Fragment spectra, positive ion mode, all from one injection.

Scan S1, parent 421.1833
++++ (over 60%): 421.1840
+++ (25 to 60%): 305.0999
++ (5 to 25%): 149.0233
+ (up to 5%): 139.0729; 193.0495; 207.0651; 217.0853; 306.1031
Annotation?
C20H30NaO8+; most likely C20H30O8 as [M+Na]+. No structure assigned. Likely class: Benzene and substituted derivatives. Estimated probability 0.86. tR 12.3 min.
Candidates for C20H30O8 [M+Na]+, with the chance of each: bis[2-(2-ethoxyethoxy)ethyl] benzene-1,2-dicarboxylate, CCOCCOCCOC(=O)c1ccccc1C(=O)OCCOCCOCC 0.24 | bis[2-(2-ethoxyethoxy)ethyl] benzene-1,3-dicarboxylate, CCOCCOCCOC(=O)c1cccc(C(=O)OCCOCCOCC)c1 0.06 | bis[2-(2-ethoxyethoxy)ethyl] benzene-1,4-dicarboxylate, CCOCCOCCOC(=O)c1ccc(C(=O)OCCOCCOCC)cc1 0.05 | bis[1-(1-ethoxyethoxy)ethyl] benzene-1,4-dicarboxylate, CCOC(C)OC(C)OC(=O)c1ccc(C(=O)OC(C)OC(C)OCC)cc1 0.04 | CC(O)COCC(C)OC(=O)c1ccc(C(=O)OC(C)COCC(C)O)cc1 0.04 | not listed 0.57
Fragment ions: 149.0233 C8H5O3+ | 193.0495 C10H9O4+ | 207.0651 C11H11O4+ | 305.0999 C14H18NaO6+ | 421.1840 precursor

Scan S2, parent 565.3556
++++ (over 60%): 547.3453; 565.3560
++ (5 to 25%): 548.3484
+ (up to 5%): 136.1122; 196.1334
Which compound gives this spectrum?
Mass differences fit H2O to 547.3453. Low-mass fragments fit 136.1122 C9H14N+. No formula scored well. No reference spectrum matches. tR 12.3 min.

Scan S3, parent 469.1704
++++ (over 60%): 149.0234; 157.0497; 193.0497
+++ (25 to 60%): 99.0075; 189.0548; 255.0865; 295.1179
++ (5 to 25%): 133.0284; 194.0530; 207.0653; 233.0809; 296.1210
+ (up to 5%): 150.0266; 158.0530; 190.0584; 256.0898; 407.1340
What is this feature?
C22H29O11+; most likely C22H28O11 as [M+H]+. No structure assigned. Estimated probability 0.85. tR 12.4 min.
Fragment ions: 99.0075 C4H3O3+ | 133.0284 C8H5O2+ | 149.0234 C8H5O3+ | 157.0497 C7H9O4+ | 189.0548 C11H9O3+ | 193.0497 C10H9O4+ | 207.0653 C11H11O4+ | 233.0809 C13H13O4+ | 255.0865 C12H15O6+ | 295.1179 C15H19O6+ | 407.1340 C20H23O9+ (C2H6O2 lost)

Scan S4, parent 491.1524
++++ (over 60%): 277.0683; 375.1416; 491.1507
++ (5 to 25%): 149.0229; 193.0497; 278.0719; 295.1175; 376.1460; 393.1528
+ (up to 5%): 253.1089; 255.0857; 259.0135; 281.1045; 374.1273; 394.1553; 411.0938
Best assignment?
C22H28NaO11+; most likely C22H28O11 as [M+Na]+. No structure assigned. Estimated probability 0.82. tR 12.4 min.
Fragment ions: 149.0229 C8H5O3+ | 193.0497 C10H9O4+ | 277.0683 C12H14NaO6+ | 295.1175 C15H19O6+ | 375.1416 C18H24NaO7+ | 491.1507 precursor

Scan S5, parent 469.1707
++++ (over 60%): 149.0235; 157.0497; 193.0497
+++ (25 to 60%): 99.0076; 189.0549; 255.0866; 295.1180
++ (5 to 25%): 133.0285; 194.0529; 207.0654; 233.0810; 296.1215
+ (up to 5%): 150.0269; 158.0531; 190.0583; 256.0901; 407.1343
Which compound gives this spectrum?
C22H29O11+; most likely C22H28O11 as [M+H]+. No structure assigned. Estimated probability 0.85. tR 12.4 min.
Fragment ions: 99.0076 C4H3O3+ | 133.0285 C8H5O2+ | 149.0235 C8H5O3+ | 157.0497 C7H9O4+ | 189.0549 C11H9O3+ | 193.0497 C10H9O4+ | 207.0654 C11H11O4+ | 233.0810 C13H13O4+ | 255.0866 C12H15O6+ | 295.1180 C15H19O6+ | 407.1343 C20H23O9+ (C2H6O2 lost)

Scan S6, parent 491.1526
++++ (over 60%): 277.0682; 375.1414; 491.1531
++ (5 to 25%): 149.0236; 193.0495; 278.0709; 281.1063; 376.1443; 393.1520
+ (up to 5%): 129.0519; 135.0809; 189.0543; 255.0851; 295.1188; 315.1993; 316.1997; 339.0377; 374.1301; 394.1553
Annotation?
C22H28NaO11+; most likely C22H28O11 as [M+Na]+. No structure assigned. Estimated probability 0.82. tR 12.4 min.
Fragment ions: 149.0236 C8H5O3+ | 193.0495 C10H9O4+ | 277.0682 C12H14NaO6+ | 375.1414 C18H24NaO7+ | 393.1520 C18H26NaO8+ (C4H2O3 lost) | 491.1531 precursor

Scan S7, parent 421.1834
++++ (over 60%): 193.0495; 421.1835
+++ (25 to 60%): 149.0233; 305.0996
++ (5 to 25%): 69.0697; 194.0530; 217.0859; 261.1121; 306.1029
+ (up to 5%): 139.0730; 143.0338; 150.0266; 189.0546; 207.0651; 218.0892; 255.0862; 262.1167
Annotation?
C20H30NaO8+; most likely C20H30O8 as [M+Na]+. No structure assigned. Likely class: Benzene and substituted derivatives. Estimated probability 0.85. tR 12.4 min.
Candidates for C20H30O8 [M+Na]+, with the chance of each: bis[2-(2-ethoxyethoxy)ethyl] benzene-1,2-dicarboxylate, CCOCCOCCOC(=O)c1ccccc1C(=O)OCCOCCOCC 0.17 | bis[2-(2-ethoxyethoxy)ethyl] benzene-1,3-dicarboxylate, CCOCCOCCOC(=O)c1cccc(C(=O)OCCOCCOCC)c1 0.09 | bis[2-(2-ethoxyethoxy)ethyl] benzene-1,4-dicarboxylate, CCOCCOCCOC(=O)c1ccc(C(=O)OCCOCCOCC)cc1 0.08 | bis[1-(1-ethoxyethoxy)ethyl] benzene-1,4-dicarboxylate, CCOC(C)OC(C)OC(=O)c1ccc(C(=O)OC(C)OC(C)OCC)cc1 0.05 | bis[2,2-bis(hydroxymethyl)butyl] benzene-1,4-dicarboxylate, CCC(CO)(CO)COC(=O)c1ccc(C(=O)OCC(CC)(CO)CO)cc1 0.04 | not listed 0.57
Fragment ions: 69.0697 C5H9+ | 143.0338 C6H7O4+ | 149.0233 C8H5O3+ | 193.0495 C10H9O4+ | 207.0651 C11H11O4+ | 217.0859 C13H13O3+ | 261.1121 C15H17O4+ | 305.0996 C14H18NaO6+ | 421.1835 precursor

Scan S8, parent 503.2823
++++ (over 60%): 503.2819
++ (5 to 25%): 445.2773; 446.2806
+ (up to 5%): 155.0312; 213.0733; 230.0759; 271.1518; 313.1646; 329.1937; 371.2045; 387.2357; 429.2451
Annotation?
Tentative composition C23H44NaO10+. Estimated probability 0.69. tR 12.4 min.
Fragment ions: 155.0312 C5H8NaO4+ | 213.0733 C8H14NaO5+ | 329.1937 C15H30NaO6+ | 371.2045 C17H32NaO7+ | 387.2357 C18H36NaO7+ | 429.2451 C20H38NaO8+ (C3H6O2 lost) | 445.2773 C21H42NaO8+ (C2H2O2 lost) | 503.2819 precursor

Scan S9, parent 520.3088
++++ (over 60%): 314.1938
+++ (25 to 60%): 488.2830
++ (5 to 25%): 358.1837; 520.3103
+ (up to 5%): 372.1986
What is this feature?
Mass differences fit CH4O to 488.2830. Formula candidates: C29H46NO5S+ 0.55; C23H47NNaO10+ 0.45. The first would be C29H45NO5S as [M+H]+. Under C29H46NO5S+: peaks explained: 488.2830 C28H42NO4S+, 358.1837 C21H28NO2S+, 314.1938 C20H28NS+. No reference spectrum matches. tR 12.5 min.

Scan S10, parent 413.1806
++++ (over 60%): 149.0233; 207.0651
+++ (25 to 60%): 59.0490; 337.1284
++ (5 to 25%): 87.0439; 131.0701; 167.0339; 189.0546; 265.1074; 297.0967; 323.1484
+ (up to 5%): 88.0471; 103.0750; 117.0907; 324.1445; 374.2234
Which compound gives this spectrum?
C20H29O9+; most likely C20H28O9 as [M+H]+. No structure assigned. Likely class: Benzene and substituted derivatives. Estimated probability 0.85. tR 12.6 min.
Fragment ions: 59.0490 C3H7O+ | 87.0439 C4H7O2+ | 131.0701 C6H11O3+ | 149.0233 C8H5O3+ | 167.0339 C8H7O4+ | 189.0546 C11H9O3+ | 207.0651 C11H11O4+ | 265.1074 C14H17O5+ | 297.0967 C14H17O7+ | 323.1484 C17H23O6+ (C3H6O3 lost) | 337.1284 C17H21O7+ (C3H8O2 lost)

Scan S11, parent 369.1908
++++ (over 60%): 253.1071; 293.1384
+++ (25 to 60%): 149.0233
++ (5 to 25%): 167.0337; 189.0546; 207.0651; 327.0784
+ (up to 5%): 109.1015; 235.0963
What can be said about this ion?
C19H29O7+; most likely C19H28O7 as [M+H]+. No structure assigned. Estimated probability 0.84. tR 12.7 min.
Fragment ions: 149.0233 C8H5O3+ | 167.0337 C8H7O4+ | 189.0546 C11H9O3+ | 207.0651 C11H11O4+ | 253.1071 C13H17O5+ | 293.1384 C16H21O5+ (C3H8O2 lost)

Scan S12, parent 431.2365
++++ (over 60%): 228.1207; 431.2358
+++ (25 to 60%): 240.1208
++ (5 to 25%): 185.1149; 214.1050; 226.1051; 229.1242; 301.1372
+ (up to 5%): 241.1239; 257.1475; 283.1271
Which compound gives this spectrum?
Formula candidates: C18H36N2NaO8+ 0.11. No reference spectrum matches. tR 12.7 min.

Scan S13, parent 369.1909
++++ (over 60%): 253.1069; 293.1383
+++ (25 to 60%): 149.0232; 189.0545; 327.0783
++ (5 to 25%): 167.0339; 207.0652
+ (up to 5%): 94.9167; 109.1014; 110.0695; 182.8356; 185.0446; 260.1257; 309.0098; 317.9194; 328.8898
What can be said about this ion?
C19H29O7+; most likely C19H28O7 as [M+H]+. No structure assigned. Estimated probability 0.83. tR 12.7 min.
Fragment ions: 149.0232 C8H5O3+ | 167.0339 C8H7O4+ | 189.0545 C11H9O3+ | 207.0652 C11H11O4+ | 253.1069 C13H17O5+ | 293.1383 C16H21O5+ (C3H8O2 lost)

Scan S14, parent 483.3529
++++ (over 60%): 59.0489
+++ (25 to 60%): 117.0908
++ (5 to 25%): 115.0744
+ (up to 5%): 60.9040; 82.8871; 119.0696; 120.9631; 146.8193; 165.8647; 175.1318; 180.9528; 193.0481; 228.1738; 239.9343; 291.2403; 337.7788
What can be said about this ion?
Likely PPG (8), CC(O)COC(C)COC(C)COC(C)COC(C)COC(C)COC(C)COC(C)CO (C24H50O9, [M+H]+). Likely class: Organooxygen compounds. This scan alone may not settle the call. Estimated probability 0.75. tR 12.9 min.
Candidates for C24H50O9 [M+H]+, with the chance of each: PPG (8), CC(O)COC(C)COC(C)COC(C)COC(C)COC(C)COC(C)COC(C)CO 0.75 | CC(O)COC(C)COC(C)COC(C)COCC(C)OCC(C)OCC(C)OCC(C)O 0.06 | CC(O)COCC(C)OC(C)(C)OC(C)COCC(C)OC(C)(C)OC(C)COCC(C)O 0.03 | not listed 0.16
Fragment ions: 59.0489 C3H7O+ | 115.0744 C6H11O2+ | 117.0908 C6H13O2+

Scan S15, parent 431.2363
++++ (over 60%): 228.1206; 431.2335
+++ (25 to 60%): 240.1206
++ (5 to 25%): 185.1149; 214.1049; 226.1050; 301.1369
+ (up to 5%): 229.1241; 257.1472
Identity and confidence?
Formula candidates: C18H36N2NaO8+ 0.13. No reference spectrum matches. tR 12.9 min.

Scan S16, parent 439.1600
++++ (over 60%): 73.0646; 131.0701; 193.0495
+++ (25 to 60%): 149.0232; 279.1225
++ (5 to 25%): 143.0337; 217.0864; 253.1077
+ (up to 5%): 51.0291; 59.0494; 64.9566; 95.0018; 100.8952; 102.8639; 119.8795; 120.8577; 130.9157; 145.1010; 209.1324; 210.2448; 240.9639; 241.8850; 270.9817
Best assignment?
C21H27O10+; most likely C21H26O10 as [M+H]+. No structure assigned. Estimated probability 0.72. tR 12.9 min.
Fragment ions: 73.0646 C4H9O+ | 131.0701 C6H11O3+ | 143.0337 C6H7O4+ | 149.0232 C8H5O3+ | 193.0495 C10H9O4+ | 209.1324 C16H17+ | 217.0864 C13H13O3+ | 253.1077 C13H17O5+ | 279.1225 C15H19O5+

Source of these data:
Source given for the study: environmental samples
Acquired on: Q Exactive
Preparation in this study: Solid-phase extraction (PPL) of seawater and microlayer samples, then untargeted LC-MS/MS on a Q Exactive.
Material: filter
Setting: seaspray mesocosm
Extract: solid-phase extraction (PPL)
Title: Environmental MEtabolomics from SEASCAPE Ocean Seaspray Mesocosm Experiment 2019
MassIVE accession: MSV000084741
